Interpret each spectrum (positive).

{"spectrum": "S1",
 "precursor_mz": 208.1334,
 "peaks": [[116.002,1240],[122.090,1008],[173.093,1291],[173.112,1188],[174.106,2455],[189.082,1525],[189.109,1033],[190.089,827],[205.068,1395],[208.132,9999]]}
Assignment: Tentative composition C12H18NO2+. RT = 2.0 min

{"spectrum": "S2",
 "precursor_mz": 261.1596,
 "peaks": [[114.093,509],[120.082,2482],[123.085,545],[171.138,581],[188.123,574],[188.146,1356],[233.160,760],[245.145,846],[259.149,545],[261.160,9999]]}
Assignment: Tentative composition C15H21N2O2+. RT = 3.4 min

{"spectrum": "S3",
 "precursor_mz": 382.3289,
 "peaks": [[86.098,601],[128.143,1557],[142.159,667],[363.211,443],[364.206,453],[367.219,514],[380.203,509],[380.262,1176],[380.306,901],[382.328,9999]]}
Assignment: Fragments with one fitting formula: 142.159 C9H20N+, 128.143 C8H18N+, 86.098 C5H12N+. No formula scored well. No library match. RT = 4.7 min

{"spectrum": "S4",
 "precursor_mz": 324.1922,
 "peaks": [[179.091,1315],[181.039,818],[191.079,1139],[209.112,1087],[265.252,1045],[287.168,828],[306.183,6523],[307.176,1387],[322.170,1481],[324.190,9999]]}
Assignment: Losses from the precursor: H2O to 306.183. Ranked ion formulas (unconfirmed): C14H31NO5P+ (score 0.61, explains 49%); C13H30N3O4S+ (score 0.21, explains 61%). If right, neutral C14H30NO5P, [M+H]+. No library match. RT = 3.3 min

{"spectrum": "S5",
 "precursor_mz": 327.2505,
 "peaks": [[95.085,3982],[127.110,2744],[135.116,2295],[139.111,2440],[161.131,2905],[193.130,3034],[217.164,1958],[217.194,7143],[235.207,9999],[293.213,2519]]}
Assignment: Tentatively the lipid MG 16:2 (C19H34O4, [M+H]+). This scan alone may not settle the call. RT = 5.2 min.
Annotated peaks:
95.085 C7H11+
127.110 C8H15O+
135.116 C10H15+
139.111 C9H15O+
161.131 C12H17+
217.194 C16H25+
235.207 C16H27O+ (C3H8O3 lost)
293.213 C18H29O3+ (CH6O lost)

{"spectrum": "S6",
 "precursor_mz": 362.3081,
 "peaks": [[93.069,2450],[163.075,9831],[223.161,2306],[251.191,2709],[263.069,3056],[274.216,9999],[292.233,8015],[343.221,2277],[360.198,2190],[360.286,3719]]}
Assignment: Tentative composition C23H40NO2+. This scan alone may not settle the call. RT = 4.8 min

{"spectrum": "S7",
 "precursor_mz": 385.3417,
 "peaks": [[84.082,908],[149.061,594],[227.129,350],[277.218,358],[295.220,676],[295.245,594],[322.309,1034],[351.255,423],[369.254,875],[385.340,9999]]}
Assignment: Fragments with one fitting formula: 84.082 C5H10N+. No formula scored well. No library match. RT = 5.7 min

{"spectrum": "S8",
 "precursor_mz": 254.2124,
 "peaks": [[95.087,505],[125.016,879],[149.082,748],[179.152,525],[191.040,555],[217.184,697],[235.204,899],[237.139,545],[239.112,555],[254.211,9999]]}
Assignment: Fragments with one fitting formula: 95.087 C7H11+. No formula scored well. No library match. RT = 5.3 min

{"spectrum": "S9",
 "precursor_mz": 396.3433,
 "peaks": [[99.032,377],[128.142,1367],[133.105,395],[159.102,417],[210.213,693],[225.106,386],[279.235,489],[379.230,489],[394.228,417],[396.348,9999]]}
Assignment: Fragments with one fitting formula: 128.142 C8H18N+. No formula scored well. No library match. RT = 4.9 min

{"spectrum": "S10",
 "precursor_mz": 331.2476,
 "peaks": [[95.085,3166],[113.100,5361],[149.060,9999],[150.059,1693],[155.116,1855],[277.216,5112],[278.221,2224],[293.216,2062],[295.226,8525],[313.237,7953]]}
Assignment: Tentative composition C18H35O5+. RT = 4.2 min.
Annotated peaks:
95.085 C7H11+
149.060 C9H9O2+
277.216 C18H29O2+ (3 H2O lost)
295.226 C18H31O3+ (2 H2O lost)
313.237 C18H33O4+ (H2O lost)

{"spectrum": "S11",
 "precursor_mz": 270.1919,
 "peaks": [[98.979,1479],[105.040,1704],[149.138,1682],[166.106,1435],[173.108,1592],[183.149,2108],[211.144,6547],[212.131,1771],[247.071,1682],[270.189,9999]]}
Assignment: Fragments with one fitting formula: 149.138 C5H17N4O+. No formula scored well. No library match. RT = 1.3 min

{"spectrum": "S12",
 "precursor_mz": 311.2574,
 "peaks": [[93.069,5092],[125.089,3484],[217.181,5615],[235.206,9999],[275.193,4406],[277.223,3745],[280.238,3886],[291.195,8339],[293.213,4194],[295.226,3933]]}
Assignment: Tentative composition C19H35O3+. Much of the strong signal is not assigned to this ion. RT = 5.8 min

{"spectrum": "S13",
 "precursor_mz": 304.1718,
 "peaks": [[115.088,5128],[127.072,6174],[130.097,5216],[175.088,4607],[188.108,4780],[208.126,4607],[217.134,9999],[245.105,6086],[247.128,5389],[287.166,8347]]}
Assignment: Fragments with one fitting formula: 115.088 C5H11N2O+. No formula scored well. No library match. RT = 1.5 min

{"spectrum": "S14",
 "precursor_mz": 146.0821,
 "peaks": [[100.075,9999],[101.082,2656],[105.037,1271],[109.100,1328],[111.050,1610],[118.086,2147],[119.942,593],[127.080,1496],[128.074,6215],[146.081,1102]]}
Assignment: Likely formula C6H11NO3 ([M+H]+, ion C6H12NO3+). RT = 1.0 min.
Annotated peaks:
100.075 C5H10NO+ (CH2O2 lost)
118.086 C5H12NO2+ (CO lost)
146.081 precursor

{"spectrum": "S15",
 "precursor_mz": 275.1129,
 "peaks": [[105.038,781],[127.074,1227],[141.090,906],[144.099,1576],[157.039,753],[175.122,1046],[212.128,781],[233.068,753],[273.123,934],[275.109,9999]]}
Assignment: Losses from the precursor: C3H6 to 233.068. No formula scored well. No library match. RT = 1.8 min

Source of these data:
Sample origin: Homo sapiens
Mass spectrometer: maXis
Treatment: decomposition of donor body outdoors
Method: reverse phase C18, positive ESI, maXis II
Clinical group: deceased
Material: skin swab
Extract: 80% methanol
Study: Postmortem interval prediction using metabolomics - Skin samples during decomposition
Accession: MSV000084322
